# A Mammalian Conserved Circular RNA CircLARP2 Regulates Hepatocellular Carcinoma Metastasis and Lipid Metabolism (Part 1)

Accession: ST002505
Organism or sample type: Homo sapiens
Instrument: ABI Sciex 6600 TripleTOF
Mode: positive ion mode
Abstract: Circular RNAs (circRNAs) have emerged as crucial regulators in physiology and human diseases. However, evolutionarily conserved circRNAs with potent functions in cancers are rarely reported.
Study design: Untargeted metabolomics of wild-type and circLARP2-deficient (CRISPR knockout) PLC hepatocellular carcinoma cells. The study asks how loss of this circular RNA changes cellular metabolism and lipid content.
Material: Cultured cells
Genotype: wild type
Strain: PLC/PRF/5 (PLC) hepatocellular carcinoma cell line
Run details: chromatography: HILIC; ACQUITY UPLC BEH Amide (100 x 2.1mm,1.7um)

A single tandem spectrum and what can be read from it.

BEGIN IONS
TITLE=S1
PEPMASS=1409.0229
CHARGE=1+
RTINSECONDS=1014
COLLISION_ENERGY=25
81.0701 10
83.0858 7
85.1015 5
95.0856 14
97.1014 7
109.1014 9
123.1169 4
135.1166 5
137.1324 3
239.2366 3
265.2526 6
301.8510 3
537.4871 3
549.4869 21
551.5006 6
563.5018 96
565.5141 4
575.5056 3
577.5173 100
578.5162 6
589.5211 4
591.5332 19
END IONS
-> Small ions: 109.1014 C8H13+, 97.1014 C7H13+, 95.0856 C7H11+, 83.0858 C6H11+, 81.0701 C6H9+.
